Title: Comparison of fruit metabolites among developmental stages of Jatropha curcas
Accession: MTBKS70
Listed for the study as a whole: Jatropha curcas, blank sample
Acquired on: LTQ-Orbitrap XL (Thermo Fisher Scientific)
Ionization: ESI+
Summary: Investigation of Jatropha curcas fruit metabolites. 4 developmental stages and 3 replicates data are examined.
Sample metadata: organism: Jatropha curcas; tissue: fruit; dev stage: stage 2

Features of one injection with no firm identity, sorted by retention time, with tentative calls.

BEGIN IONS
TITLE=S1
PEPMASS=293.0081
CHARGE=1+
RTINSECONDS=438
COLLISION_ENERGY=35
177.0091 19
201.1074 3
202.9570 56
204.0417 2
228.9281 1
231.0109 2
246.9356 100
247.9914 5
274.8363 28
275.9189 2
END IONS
Reads as inorganic or metal-containing ion. This scan alone may not settle the call. (p = 0.78)

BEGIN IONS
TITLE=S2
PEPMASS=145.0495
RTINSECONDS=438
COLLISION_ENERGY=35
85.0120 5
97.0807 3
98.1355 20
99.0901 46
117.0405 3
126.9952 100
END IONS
Ion formula probably C6H9O4+. Much of the strong signal is not assigned to this ion.

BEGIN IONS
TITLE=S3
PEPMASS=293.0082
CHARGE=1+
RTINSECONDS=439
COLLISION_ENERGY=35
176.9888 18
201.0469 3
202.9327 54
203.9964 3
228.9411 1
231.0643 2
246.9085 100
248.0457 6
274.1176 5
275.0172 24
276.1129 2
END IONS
Reads as inorganic or metal-containing ion. This scan alone may not settle the call. (p = 0.78)

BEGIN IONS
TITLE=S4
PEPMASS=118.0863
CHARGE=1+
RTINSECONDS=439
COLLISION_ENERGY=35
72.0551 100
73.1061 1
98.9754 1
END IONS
Ion formula probably C5H12NO2+. Much of the strong signal is not assigned to this ion.

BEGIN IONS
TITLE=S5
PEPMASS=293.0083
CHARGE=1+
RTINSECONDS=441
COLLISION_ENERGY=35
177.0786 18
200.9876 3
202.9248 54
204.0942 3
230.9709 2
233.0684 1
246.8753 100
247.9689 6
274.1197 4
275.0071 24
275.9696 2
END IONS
Reads as inorganic or metal-containing ion. This scan alone may not settle the call. (p = 0.78)

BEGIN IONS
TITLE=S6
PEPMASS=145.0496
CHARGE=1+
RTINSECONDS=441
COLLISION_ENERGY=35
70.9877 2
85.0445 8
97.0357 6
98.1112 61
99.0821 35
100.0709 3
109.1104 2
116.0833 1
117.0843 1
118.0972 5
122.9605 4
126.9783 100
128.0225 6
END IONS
Ion formula probably C6H9O4+. This scan alone may not settle the call. Much of the strong signal is not assigned to this ion.

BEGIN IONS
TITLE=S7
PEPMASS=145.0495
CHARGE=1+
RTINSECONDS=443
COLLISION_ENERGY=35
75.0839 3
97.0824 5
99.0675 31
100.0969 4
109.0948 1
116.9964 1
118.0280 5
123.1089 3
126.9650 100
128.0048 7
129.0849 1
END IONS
Ion formula probably C6H9O4+. This scan alone may not settle the call. Much of the strong signal is not assigned to this ion.

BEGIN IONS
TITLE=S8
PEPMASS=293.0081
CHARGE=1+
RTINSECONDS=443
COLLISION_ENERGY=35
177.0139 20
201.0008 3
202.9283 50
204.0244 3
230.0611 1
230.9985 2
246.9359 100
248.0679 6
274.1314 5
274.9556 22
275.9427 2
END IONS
Reads as inorganic or metal-containing ion. (p = 0.80)
